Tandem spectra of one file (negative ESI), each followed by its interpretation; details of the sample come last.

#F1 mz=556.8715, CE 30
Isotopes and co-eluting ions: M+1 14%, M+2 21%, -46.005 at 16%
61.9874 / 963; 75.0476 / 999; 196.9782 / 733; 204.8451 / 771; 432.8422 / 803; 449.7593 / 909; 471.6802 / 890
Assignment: Likely inorganic or metal-containing ion. (p = 0.65). Retention time: 388 s.

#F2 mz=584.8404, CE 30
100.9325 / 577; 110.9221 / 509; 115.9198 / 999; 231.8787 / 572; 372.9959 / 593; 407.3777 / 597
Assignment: Likely inorganic or metal-containing ion. (p = 0.65) The spectrum may be mixed. Retention time: 389 s.

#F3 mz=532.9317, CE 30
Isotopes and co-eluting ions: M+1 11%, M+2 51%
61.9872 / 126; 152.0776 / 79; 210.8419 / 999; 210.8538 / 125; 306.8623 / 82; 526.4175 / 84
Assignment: Likely inorganic or metal-containing ion. (p = 0.65). Retention time: 390 s.

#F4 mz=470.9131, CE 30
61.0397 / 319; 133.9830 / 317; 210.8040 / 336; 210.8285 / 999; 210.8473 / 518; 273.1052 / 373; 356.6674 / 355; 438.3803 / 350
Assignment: Likely inorganic or metal-containing ion. (p = 0.65) The spectrum may be mixed. Retention time: 390 s.

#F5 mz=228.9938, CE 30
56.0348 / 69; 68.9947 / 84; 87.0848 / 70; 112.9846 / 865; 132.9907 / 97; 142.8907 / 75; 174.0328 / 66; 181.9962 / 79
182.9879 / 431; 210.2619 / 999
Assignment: Mass differences fit CH2O2 to 182.9879. Ion formula C4H3F6O4-; adduct and structure open. This scan alone may not settle the call. (p = 0.95). Retention time: 392 s.

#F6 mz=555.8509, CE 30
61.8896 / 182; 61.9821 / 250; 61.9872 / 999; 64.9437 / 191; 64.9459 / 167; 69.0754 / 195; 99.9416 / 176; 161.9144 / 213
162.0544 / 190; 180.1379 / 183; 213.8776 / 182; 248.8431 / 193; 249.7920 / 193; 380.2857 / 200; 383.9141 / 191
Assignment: Likely inorganic or metal-containing ion. (p = 0.65). Retention time: 394 s.

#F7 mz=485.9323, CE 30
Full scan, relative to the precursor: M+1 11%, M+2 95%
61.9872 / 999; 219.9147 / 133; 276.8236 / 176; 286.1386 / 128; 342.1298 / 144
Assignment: Likely inorganic or metal-containing ion. (p = 0.65). Retention time: 395 s.

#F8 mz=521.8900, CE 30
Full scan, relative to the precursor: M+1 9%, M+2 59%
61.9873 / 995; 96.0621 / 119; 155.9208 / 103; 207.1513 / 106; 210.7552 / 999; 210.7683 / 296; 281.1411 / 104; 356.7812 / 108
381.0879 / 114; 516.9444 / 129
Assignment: Likely inorganic or metal-containing ion. (p = 0.65). Retention time: 397 s.

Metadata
Mass spectrometer: Thermo Q Exactive HF-X Orbitrap
Sample metadata: method: reversed phase C30, polarity switching; run type: pooled QC; sec fraction: QC Pool; sample source: Plasma VLDL Fraction; chromatography: Reversed phase; Thermo Accucore C30 (150 x 2.1 mm, 2.6 µm); material: Blood (plasma)
Project: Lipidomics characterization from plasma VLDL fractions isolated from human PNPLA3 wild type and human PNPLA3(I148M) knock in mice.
